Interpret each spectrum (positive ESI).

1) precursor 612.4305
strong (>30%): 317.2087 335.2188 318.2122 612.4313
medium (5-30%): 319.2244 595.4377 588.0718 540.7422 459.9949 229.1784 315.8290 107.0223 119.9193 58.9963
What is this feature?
Ion formula probably C36H60NaO6+. The selected precursor is its M+1 isotope peak. Estimated probability 0.69. RT = 8.8 min

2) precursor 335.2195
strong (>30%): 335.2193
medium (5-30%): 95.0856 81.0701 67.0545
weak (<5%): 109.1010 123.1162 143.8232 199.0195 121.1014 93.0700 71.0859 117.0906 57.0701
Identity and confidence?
C18H32NaO4+; most likely C18H32O4 as [M+Na]+. No structure assigned. Estimated probability 0.78. RT = 8.9 min

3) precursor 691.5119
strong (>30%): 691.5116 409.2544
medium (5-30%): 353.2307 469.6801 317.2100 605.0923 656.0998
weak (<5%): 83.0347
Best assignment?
The ion is C39H72NaO8+. A better scan would help confirm this. RT = 8.9 min

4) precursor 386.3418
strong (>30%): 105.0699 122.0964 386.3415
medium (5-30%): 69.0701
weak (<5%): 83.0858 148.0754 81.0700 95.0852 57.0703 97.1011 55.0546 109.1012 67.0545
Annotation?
A weak lead: FA 18:1 amide of phenethylamine, C26H43NO, [M+H]+. Estimated probability 0.53. RT = 8.9 min

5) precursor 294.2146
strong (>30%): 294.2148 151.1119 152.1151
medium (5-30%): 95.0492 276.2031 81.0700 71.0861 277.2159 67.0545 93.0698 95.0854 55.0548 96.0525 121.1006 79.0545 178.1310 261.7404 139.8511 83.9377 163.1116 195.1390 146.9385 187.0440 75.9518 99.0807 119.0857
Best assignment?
Losses from the precursor: H2O to 276.2031. Ion formula probably C18H29O3+. The selected precursor is its M+1 isotope peak. Estimated probability 0.69. RT = 8.9 min

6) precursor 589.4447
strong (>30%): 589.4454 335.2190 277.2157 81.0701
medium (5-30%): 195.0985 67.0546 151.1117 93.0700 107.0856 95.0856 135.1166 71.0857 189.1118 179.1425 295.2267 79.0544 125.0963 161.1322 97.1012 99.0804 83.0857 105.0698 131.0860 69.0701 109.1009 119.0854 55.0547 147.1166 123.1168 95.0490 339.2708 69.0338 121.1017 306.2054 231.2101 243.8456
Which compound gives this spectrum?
Ion formula probably C36H61O6+. This ion alone may not settle the call. Estimated probability 0.57. RT = 8.9 min

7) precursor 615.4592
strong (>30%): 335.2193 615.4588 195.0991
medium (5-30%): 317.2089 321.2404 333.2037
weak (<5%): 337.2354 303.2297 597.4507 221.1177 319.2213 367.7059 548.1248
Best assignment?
Ion formula probably C36H64NaO6+. Estimated probability 0.74. RT = 9.0 min

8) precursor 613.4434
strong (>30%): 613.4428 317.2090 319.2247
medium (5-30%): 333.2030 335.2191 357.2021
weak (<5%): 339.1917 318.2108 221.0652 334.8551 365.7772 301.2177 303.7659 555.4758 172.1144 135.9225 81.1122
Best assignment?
C36H62NaO6+; most likely C36H62O6 as [M+Na]+. No structure assigned. Estimated probability 0.71. RT = 9.1 min

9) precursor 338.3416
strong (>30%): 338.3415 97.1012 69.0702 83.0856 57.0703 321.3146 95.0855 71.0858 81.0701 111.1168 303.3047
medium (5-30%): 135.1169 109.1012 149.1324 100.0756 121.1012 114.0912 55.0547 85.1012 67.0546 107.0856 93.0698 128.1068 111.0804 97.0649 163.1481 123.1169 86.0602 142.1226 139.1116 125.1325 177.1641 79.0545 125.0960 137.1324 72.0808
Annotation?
Losses from the precursor: NH3 to 321.3146, H2O + NH3 to 303.3047. C22H44NO+; most likely C22H43NO as [M+H]+. No structure assigned. Likely class: Fatty Acyls. Estimated probability 0.95. RT = 9.1 min

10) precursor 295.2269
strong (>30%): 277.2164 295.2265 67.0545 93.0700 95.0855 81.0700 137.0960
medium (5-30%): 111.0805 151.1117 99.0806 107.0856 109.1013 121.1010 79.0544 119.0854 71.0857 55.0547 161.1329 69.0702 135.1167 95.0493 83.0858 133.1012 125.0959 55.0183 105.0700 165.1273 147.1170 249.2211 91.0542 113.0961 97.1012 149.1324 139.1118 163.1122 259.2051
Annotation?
Losses from the precursor: H2O to 277.2164, 2 H2O to 259.2051, CH2O2 to 249.2211. A weak lead: FA 18:3;O, C18H30O3, [M+H]+. Estimated probability 0.55. RT = 9.4 min

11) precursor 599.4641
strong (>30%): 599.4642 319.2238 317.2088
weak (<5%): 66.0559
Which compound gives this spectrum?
Ion formula probably C36H64NaO5+. Estimated probability 0.59. RT = 9.8 min

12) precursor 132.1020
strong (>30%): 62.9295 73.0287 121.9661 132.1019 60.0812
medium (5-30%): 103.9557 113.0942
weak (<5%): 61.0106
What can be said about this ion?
Losses from the precursor: C3H9N to 73.0287. C6H14NO2+; most likely C6H14NO2 as [M]+. No structure assigned. Much of the strong signal is not assigned to this ion. RT = 10.1 min

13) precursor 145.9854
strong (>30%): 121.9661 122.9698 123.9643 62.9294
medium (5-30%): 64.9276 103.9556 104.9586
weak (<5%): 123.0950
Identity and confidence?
Likely inorganic or metal-containing ion. Estimated probability 0.80. RT = 10.2 min

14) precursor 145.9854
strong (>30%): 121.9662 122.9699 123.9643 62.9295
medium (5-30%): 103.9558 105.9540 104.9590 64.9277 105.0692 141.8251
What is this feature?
Likely inorganic or metal-containing ion. Estimated probability 0.80. RT = 10.8 min

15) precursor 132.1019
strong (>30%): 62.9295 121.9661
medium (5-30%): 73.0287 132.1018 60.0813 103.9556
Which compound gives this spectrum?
Losses from the precursor: C3H9N to 73.0287. C6H14NO2+; most likely C6H14NO2 as [M]+. No structure assigned. Much of the strong signal is not assigned to this ion. RT = 10.9 min

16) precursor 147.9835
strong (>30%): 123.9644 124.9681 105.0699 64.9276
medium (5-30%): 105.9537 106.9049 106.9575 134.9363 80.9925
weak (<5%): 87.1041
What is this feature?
Likely inorganic or metal-containing ion. Estimated probability 0.80. RT = 11.2 min

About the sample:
Source given for the study: environmental samples
Mass spectrometer: Q Exactive
Sample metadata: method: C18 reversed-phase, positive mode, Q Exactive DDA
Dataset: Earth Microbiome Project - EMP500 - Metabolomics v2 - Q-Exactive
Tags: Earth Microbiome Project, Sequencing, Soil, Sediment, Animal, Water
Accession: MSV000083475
